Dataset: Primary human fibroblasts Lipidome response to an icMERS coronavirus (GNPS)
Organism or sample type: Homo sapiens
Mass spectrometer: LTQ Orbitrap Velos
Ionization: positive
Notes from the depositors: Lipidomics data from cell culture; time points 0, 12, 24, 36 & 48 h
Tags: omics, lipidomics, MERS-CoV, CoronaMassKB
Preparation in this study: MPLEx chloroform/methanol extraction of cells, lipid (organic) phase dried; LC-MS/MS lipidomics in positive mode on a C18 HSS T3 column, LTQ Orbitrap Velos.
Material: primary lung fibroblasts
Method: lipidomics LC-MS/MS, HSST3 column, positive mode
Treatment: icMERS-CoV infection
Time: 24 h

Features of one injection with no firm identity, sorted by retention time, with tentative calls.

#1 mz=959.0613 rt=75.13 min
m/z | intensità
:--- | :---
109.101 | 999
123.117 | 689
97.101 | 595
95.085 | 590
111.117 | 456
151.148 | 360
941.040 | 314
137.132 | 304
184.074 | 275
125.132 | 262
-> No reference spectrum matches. No confident formula. By mass alone: 151.148 C11H19+, 137.132 C10H17+, 125.132 C9H17+, 123.117 C9H15+, 111.117 C8H15+, 109.101 C8H13+, 97.101 C7H13+, 95.085 C7H11+.

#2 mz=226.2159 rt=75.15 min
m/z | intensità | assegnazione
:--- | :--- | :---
226.216 | 999 | precursor
100.112 | 274 | C6H14N+
167.154 | 115 | 
141.127 | 69 | C9H17O+ loss of C5H11N
123.117 | 65 | C9H15+
166.159 | 28 | C11H20N+ loss of C3H8O
150.127 | 25 | 
98.096 | 13 | C6H12N+
111.092 | 11 | 
142.122 | 9 | 
-> Best ion formula, uncertain: C14H28NO+. The call may need more than this one scan.

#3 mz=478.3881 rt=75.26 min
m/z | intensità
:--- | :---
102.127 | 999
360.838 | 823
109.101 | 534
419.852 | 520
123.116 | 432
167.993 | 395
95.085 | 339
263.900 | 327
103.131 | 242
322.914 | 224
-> Best ion formula, uncertain: C29H52NO4+. This scan alone may not settle the call.

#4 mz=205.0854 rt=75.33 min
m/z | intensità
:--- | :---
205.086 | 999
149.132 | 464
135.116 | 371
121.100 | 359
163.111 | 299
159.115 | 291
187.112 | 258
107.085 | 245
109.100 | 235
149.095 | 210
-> Composition C12H13O3+; not identified further. This scan alone may not settle the call.

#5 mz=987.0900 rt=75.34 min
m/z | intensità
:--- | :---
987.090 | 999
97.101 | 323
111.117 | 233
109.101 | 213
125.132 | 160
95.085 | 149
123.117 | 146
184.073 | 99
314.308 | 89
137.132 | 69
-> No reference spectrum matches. No confident formula. By mass alone: 137.132 C10H17+, 125.132 C9H17+, 123.117 C9H15+, 111.117 C8H15+, 109.101 C8H13+, 97.101 C7H13+, 95.085 C7H11+.

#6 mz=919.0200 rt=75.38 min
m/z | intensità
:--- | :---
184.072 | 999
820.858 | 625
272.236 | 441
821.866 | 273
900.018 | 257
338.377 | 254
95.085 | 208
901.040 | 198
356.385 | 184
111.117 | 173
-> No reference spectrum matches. No confident formula. By mass alone: 111.117 C8H15+, 95.085 C7H11+.

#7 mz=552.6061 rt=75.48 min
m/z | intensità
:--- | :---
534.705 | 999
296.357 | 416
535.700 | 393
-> Best ion formula, uncertain: C37H78NO+.

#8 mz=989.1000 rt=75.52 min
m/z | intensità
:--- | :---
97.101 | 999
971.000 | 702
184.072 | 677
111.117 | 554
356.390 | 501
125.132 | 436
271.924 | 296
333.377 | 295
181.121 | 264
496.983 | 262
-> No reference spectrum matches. No confident formula. By mass alone: 125.132 C9H17+, 111.117 C8H15+, 97.101 C7H13+.

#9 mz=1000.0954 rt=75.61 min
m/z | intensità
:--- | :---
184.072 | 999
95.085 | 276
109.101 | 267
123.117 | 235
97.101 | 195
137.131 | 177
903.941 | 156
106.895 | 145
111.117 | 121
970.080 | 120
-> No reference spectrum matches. No confident formula. Neutral losses: CH2O to 970.080. By mass alone: 123.117 C9H15+, 111.117 C8H15+, 109.101 C8H13+, 97.101 C7H13+, 95.085 C7H11+.

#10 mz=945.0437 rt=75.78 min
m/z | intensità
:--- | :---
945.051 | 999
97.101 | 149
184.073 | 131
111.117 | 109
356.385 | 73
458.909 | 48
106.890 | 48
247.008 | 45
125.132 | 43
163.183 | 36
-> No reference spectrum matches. No confident formula. By mass alone: 125.132 C9H17+, 111.117 C8H15+, 97.101 C7H13+.

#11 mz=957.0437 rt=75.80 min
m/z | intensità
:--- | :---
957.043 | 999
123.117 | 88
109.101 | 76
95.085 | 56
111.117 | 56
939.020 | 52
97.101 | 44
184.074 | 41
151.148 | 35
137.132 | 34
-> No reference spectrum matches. No confident formula. By mass alone: 151.148 C11H19+, 137.132 C10H17+, 123.117 C9H15+, 111.117 C8H15+, 109.101 C8H13+, 97.101 C7H13+, 95.085 C7H11+.

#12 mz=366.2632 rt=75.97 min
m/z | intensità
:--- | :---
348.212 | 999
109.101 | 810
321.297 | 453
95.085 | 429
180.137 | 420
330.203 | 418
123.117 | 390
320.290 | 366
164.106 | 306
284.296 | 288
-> Best ion formula, uncertain: C21H36NO4+. This scan alone may not settle the call.

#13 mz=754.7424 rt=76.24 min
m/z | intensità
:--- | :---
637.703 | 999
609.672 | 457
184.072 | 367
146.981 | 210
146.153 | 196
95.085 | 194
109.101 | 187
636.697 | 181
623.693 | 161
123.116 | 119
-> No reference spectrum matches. No confident formula. By mass alone: 146.153 C8H20NO+, 123.116 C9H15+, 109.101 C8H13+, 95.085 C7H11+.

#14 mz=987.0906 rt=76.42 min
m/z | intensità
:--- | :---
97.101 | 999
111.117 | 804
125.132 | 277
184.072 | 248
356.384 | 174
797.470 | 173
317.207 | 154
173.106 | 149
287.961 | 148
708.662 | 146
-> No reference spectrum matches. No confident formula. By mass alone: 125.132 C9H17+, 111.117 C8H15+, 97.101 C7H13+.

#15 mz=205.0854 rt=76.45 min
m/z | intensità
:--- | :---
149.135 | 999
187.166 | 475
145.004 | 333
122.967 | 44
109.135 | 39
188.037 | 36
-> Composition C12H13O3+; not identified further. This scan alone may not settle the call. Some main peaks are unassigned, so the spectrum may be mixed.
